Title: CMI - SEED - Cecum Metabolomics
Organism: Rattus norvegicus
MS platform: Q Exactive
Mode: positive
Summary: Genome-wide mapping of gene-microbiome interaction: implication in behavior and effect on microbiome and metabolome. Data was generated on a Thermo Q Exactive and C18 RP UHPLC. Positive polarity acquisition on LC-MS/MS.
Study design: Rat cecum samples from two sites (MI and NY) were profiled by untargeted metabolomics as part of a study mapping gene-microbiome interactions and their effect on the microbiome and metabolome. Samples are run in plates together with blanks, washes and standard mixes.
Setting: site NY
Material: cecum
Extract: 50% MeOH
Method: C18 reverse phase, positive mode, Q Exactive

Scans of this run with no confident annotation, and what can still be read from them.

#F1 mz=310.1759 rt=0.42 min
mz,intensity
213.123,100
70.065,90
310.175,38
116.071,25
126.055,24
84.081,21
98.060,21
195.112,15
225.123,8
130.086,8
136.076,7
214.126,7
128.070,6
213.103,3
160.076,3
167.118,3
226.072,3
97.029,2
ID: Likely Pro-Pro-Pro, O=C(O)C1CCCN1C(=O)C1CCCN1C(=O)C1CCCN1 or a close isomer (C15H23N3O4, [M+H]+). Likely class: Polypeptides. (p = 0.77).
Assigned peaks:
  310.175 = C15H24N3O4+ (precursor)
  225.123 = C11H17N2O3+ (loss of C4H7NO)
  213.123 = C10H17N2O3+ (loss of C5H7NO)
  195.112 = C10H15N2O2+ (loss of C5H9NO2)
  136.076 = C8H10NO+ (loss of C7H14N2O3)
  130.086 = C6H12NO2+ (loss of C9H12N2O2)
  128.070 = C6H10NO2+ (loss of C9H14N2O2)
  126.055 = C6H8NO2+ (loss of C9H16N2O2)
  116.071 = C5H10NO2+ (loss of C10H14N2O2)
  98.060 = C5H8NO+
  84.081 = C5H10N+
  70.065 = C4H8N+
Candidates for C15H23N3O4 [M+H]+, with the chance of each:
  Pro-Pro-Pro, O=C(O)C1CCCN1C(=O)C1CCCN1C(=O)C1CCCN1, p=0.77
  other, p=0.23

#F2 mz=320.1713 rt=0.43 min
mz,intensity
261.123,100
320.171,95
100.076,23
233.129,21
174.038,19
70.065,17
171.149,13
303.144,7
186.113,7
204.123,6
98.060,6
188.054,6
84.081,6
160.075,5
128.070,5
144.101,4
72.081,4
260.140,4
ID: Tentatively N=C(N)NCCCC1NC(=O)C(Cc2ccc(O)cc2)NC1=O or a related isomer (C15H21N5O3, [M+H]+). (p = 0.59).
Assigned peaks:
  320.171 = C15H22N5O3+ (precursor)
  303.144 = C15H19N4O3+ (loss of NH3)
  261.123 = C14H17N2O3+ (loss of CH5N3)
  260.140 = C14H18N3O2+ (loss of CH4N2O)
  233.129 = C13H17N2O2+ (loss of C2H5N3O)
  204.123 = C10H14N5+ (loss of C5H8O3)
  186.113 = C9H16NO3+ (loss of C6H6N4)
  171.149 = C9H19N2O+ (loss of C6H3N3O2)
  160.075 = C10H10NO+ (loss of C5H12N4O2)
  144.101 = C7H14NO2+ (loss of C8H8N4O)
  128.070 = C6H10NO2+ (loss of C9H12N4O)
  100.076 = C5H10NO+
  98.060 = C5H8NO+
  84.081 = C5H10N+
  72.081 = C4H10N+
  70.065 = C4H8N+
Candidates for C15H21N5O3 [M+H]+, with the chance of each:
  N=C(N)NCCCC1NC(=O)C(Cc2ccc(O)cc2)NC1=O, p=0.59
  other, p=0.41

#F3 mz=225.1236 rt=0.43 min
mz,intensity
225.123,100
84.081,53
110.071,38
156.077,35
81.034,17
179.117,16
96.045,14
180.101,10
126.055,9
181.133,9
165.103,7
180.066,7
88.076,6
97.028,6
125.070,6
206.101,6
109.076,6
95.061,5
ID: Best ion formula, uncertain: C11H17N2O3+. This scan alone may not settle the call. (p = 0.83).
Assigned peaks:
  225.123 = C11H17N2O3+ (precursor)
  181.133 = C10H17N2O+ (loss of CO2)
  180.066 = C9H10NO3+ (loss of C2H7N)
  179.117 = C10H15N2O+ (loss of CH2O2)
  165.103 = C9H13N2O+ (loss of C2H4O2)
  126.055 = C6H8NO2+ (loss of C5H9NO)
  125.070 = C6H9N2O+ (loss of C5H8O2)
  109.076 = C6H9N2+ (loss of C5H8O3)
  97.028 = C5H5O2+ (loss of C6H12N2O)
  96.045 = C5H6NO+ (loss of C6H11NO2)
  95.061 = C5H7N2+ (loss of C6H10O3)
  88.076 = C4H10NO+ (loss of C7H7NO2)
  84.081 = C5H10N+ (loss of C6H7NO3)
  81.034 = C5H5O+ (loss of C6H12N2O2)
Candidates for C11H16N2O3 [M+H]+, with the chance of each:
  NC(CCCCN=Cc1ccco1)C(=O)O (in silico), p=0.12
  6-amino-2-(2-methylidene-5-oxopyrrol-1-yl)hexanoic acid, C=C1C=CC(=O)N1C(CCCCN)C(=O)O, p=0.03
  other, p=0.85

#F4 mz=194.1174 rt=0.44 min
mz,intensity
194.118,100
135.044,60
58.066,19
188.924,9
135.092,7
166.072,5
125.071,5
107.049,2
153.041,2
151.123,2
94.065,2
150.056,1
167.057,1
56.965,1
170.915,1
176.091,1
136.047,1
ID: Likely formula C11H15NO2 ([M+H]+, ion C11H16NO2+). This scan alone may not settle the call. (p = 0.85).
Assigned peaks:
  194.118 = C11H16NO2+ (precursor)
  135.044 = C8H7O2+ (loss of C3H9N)
  58.066 = C3H8N+ (loss of C8H8O2)

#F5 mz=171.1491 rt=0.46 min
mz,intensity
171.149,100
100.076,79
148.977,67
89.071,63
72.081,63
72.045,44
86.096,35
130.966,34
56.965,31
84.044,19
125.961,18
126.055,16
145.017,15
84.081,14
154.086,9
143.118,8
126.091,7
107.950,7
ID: Likely formula C9H18N2O ([M+H]+, ion C9H19N2O+). (p = 0.85).
Assigned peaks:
  171.149 = C9H19N2O+ (precursor)
  143.118 = C7H15N2O+ (loss of C2H4)
  126.091 = C7H12NO+ (loss of C2H7N)
  100.076 = C5H10NO+ (loss of C4H9N)
  89.071 = C3H9N2O+ (loss of C6H10)
  86.096 = C5H12N+ (loss of C4H7NO)
  84.081 = C5H10N+ (loss of C4H9NO)
  84.044 = C4H6NO+ (loss of C5H13N)
  72.081 = C4H10N+ (loss of C5H9NO)
  72.045 = C3H6NO+ (loss of C6H13N)

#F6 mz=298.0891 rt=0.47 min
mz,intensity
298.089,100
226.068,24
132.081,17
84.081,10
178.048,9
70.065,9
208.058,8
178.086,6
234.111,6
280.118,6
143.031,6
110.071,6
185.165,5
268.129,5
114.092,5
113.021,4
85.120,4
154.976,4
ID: Likely formula C11H17NO7 ([M+Na]+, ion C11H17NNaO7+). This scan alone may not settle the call. (p = 0.92).
Assigned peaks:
  298.089 = C11H17NNaO7+ (precursor)
  226.068 = C8H13NNaO5+ (loss of C3H4O2)
  208.058 = C8H11NNaO4+ (loss of C3H6O3)
  178.086 = C10H12NO2+ (loss of CH5NaO5)
  178.048 = C7H9NNaO3+ (loss of C4H8O4)
  143.031 = C4H8NaO4+ (loss of C7H9NO3)
  132.081 = C9H10N+ (loss of C2H7NaO7)
  114.092 = C6H12NO+ (loss of C5H5NaO6)
  113.021 = C3H6NaO3+ (loss of C8H11NO4)
  84.081 = C5H10N+
  70.065 = C4H8N+
Candidates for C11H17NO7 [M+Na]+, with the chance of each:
  CC(O)=NC1C2OCC(O2)C(O)C1OC(C)C(=O)O, p=0.43
  CC(=O)NC1C2COC(O2)C(O)C1OC(C)C(=O)O, p=0.04
  other, p=0.53

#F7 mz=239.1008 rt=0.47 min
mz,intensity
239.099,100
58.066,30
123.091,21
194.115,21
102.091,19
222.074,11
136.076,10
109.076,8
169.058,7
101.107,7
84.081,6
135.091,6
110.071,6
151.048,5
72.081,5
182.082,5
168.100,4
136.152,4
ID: Neutral losses: NH3 to 222.074. Fragments with one fitting formula: 136.076 C8H10NO+, 135.091 C8H11N2+, 123.091 C7H11N2+, 110.071 C5H8N3+, 109.076 C6H9N2+, 102.091 C5H12NO+, 101.107 C5H13N2+, 84.081 C5H10N+, 72.081 C4H10N+, 58.066 C3H8N+. Commonly read as 136.076 (tyrosine immonium), 110.071 (histidine immonium), 84.081 (lysine or pipecolate immonium), though other structures fit. No confident formula. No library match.

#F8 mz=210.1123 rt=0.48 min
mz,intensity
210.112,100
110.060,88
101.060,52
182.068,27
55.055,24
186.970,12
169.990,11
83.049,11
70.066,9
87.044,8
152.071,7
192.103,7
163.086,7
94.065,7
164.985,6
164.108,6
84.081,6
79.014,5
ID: Best ion formula, uncertain: C11H16NO3+. (p = 0.54).
Assigned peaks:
  210.112 = C11H16NO3+ (precursor)
  152.071 = C8H10NO2+ (loss of C3H6O)
  110.060 = C6H8NO+ (loss of C5H8O2)
  101.060 = C5H9O2+ (loss of C6H7NO)
  94.065 = C6H8N+ (loss of C5H8O3)
  87.044 = C4H7O2+ (loss of C7H9NO)
  84.081 = C5H10N+ (loss of C6H6O3)
  83.049 = C5H7O+ (loss of C6H9NO2)
  70.066 = C4H8N+ (loss of C7H8O3)
  55.055 = C4H7+ (loss of C7H9NO3)

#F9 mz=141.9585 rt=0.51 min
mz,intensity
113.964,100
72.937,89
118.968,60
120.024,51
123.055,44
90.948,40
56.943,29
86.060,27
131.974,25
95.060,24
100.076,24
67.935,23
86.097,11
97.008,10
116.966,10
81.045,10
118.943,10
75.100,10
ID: Reads as inorganic or metal-containing ion. (p = 0.80)

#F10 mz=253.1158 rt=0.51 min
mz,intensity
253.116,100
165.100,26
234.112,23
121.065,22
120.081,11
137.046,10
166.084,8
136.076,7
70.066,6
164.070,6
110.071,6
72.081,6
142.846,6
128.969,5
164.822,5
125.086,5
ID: Best ion formula, uncertain: C10H18N2NaO4+. (p = 0.55).
Assigned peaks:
  253.116 = C10H18N2NaO4+ (precursor)
  166.084 = C7H13NNaO2+ (loss of C3H5NO2)
  165.100 = C7H14N2NaO+ (loss of C3H4O3)
  164.070 = C9H10NO2+ (loss of CH8NNaO2)
  136.076 = C8H10NO+ (loss of C2H8NNaO3)
  121.065 = C8H9O+ (loss of C2H9N2NaO3)
  120.081 = C8H10N+ (loss of C2H8NNaO4)
  72.081 = C4H10N+ (loss of C6H8NNaO4)
  70.066 = C4H8N+ (loss of C6H10NNaO4)

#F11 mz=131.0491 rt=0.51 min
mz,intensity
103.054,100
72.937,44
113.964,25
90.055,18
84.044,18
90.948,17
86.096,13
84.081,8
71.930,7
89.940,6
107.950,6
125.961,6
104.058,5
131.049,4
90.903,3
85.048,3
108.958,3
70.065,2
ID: Neutral losses: CO to 103.054. Fragments with one fitting formula: 103.054 C8H7+, 84.081 C5H10N+. No confident formula. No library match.

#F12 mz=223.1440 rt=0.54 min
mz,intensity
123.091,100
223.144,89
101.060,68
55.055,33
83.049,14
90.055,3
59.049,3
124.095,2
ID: Best ion formula, uncertain: C12H19N2O2+. (p = 0.84).
Assigned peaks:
  223.144 = C12H19N2O2+ (precursor)
  123.091 = C7H11N2+ (loss of C5H8O2)
  101.060 = C5H9O2+ (loss of C7H10N2)
  83.049 = C5H7O+ (loss of C7H12N2O)
  55.055 = C4H7+ (loss of C8H12N2O2)

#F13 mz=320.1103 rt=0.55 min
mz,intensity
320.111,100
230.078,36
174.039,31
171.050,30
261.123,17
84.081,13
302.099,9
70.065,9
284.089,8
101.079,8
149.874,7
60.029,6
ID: Best ion formula, uncertain: C14H19NNaO6+. (p = 0.62).
Assigned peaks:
  320.111 = C14H19NNaO6+ (precursor)
  302.099 = C14H17NNaO5+ (loss of H2O)
  230.078 = C11H13NNaO3+ (loss of C3H6O3)
  84.081 = C5H10N+
  70.065 = C4H8N+
Candidates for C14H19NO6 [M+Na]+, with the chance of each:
  O=C(O)C(Cc1ccccc1)NC1OC(CO)C(O)C1O, p=0.34
  other, p=0.66

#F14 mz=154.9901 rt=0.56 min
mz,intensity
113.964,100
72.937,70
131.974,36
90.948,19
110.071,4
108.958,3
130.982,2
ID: Reads as inorganic or metal-containing ion. (p = 0.80)

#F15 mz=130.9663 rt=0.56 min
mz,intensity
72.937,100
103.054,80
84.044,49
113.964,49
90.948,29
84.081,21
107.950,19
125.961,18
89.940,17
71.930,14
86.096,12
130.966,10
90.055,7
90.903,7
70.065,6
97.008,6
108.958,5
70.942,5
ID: Probably not a sample metabolite as such: iron adduct ion, FeC2H5NO2+. (p = 0.97)

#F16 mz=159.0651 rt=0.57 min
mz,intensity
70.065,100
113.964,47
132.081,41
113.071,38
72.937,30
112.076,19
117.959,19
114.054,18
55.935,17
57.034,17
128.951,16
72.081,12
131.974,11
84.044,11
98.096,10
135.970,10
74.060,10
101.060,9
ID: Fragments with one fitting formula: 114.054 C5H8NO2+, 113.071 C5H9N2O+, 101.060 C5H9O2+, 84.044 C4H6NO+, 57.034 C3H5O+. No confident formula. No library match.

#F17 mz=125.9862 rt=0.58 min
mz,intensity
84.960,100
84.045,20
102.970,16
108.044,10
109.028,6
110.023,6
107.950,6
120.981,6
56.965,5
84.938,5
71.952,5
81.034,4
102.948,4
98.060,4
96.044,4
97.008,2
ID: Probably not a sample metabolite as such: calcium adduct ion, CaC3H4NO2+. (p = 0.65)

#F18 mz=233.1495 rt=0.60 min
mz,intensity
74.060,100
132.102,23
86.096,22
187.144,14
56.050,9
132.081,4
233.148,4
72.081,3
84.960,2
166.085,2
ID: Likely formula C10H20N2O4 ([M+H]+, ion C10H21N2O4+). Likely class: Carboxylic acids and derivatives. (p = 0.98).
Assigned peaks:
  233.148 = C10H21N2O4+ (precursor)
  187.144 = C9H19N2O2+ (loss of CH2O2)
  132.102 = C6H14NO2+ (loss of C4H7NO2)
  132.081 = C9H10N+ (loss of CH11NO4)
  86.096 = C5H12N+ (loss of C5H9NO4)
  74.060 = C3H8NO+ (loss of C7H13NO3)
  56.050 = C3H6N+ (loss of C7H15NO4)
Candidates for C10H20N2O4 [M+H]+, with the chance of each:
  Threonylleucine, CC(C)CC(NC(=O)C(N)C(C)O)C(=O)O, p=0.30
  Thr-Ile, CCC(C)C(NC(=O)C(N)C(C)O)C(=O)O, p=0.10
  other, p=0.60

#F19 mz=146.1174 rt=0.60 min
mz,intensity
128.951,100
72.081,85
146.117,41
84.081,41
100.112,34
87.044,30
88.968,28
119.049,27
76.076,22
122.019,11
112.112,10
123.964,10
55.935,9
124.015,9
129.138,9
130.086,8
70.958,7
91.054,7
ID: Ion formula C7H16NO2+; adduct and structure open. (p = 0.97).
Assigned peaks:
  146.117 = C7H16NO2+ (precursor)
  130.086 = C6H12NO2+ (loss of CH4)
  100.112 = C6H14N+ (loss of CH2O2)
  87.044 = C4H7O2+ (loss of C3H9N)
  84.081 = C5H10N+ (loss of C2H6O2)
  76.076 = C3H10NO+ (loss of C4H6O)
  72.081 = C4H10N+ (loss of C3H6O2)

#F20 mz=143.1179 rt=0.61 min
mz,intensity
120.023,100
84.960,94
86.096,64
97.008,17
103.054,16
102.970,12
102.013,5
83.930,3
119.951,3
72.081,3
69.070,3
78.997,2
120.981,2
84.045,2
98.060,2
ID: Likely formula C7H14N2O ([M+H]+, ion C7H15N2O+). Some main peaks are unassigned, so the spectrum may be mixed.

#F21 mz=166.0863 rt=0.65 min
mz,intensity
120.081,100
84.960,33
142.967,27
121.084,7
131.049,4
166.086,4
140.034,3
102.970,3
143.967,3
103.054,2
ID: Likely Phenylalanine, NC(Cc1ccccc1)C(=O)O (C9H11NO2, [M+H]+). This scan alone may not settle the call. (p = 0.81).
Assigned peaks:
  166.086 = C9H12NO2+ (precursor)
  131.049 = C9H7O+ (loss of H2O + NH3)
  120.081 = C8H10N+ phenylalanine immonium
Candidates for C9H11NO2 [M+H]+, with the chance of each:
  Phenylalanine, NC(Cc1ccccc1)C(=O)O, p=0.81
  other, p=0.19

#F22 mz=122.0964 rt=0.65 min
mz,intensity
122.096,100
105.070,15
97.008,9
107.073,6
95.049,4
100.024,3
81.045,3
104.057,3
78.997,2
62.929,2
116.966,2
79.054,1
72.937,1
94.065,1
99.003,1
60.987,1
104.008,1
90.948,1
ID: Ion formula C8H12N+; adduct and structure open.

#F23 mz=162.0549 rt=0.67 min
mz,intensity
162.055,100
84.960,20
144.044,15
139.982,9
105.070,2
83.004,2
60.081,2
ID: Ion formula C9H8NO2+; adduct and structure open.

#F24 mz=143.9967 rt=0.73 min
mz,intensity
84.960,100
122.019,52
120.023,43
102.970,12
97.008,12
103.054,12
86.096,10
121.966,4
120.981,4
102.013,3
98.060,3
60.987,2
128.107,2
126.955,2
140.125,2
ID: Reads as inorganic or metal-containing ion. This scan alone may not settle the call. (p = 0.78)

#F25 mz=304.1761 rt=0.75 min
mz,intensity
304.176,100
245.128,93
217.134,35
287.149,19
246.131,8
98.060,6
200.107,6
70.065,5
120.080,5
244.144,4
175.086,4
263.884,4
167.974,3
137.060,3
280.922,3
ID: Likely N=C(N)NCCCC1NC(=O)C(Cc2ccccc2)NC1=O or a close isomer (C15H21N5O2, [M+H]+). Likely class: Carboxylic acids and derivatives. (p = 0.74).
Assigned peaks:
  304.176 = C15H22N5O2+ (precursor)
  245.128 = C14H17N2O2+ (loss of CH5N3)
  244.144 = C14H18N3O+ (loss of CH4N2O)
  217.134 = C13H17N2O+ (loss of C2H5N3O)
  200.107 = C13H14NO+ (loss of C2H8N4O)
  175.086 = C10H11N2O+ (loss of C5H11N3O)
  120.080 = C8H10N+ (loss of C7H12N4O2)
  98.060 = C5H8NO+
  70.065 = C4H8N+
Candidates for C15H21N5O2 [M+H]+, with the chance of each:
  N=C(N)NCCCC1NC(=O)C(Cc2ccccc2)NC1=O, p=0.74
  other, p=0.26
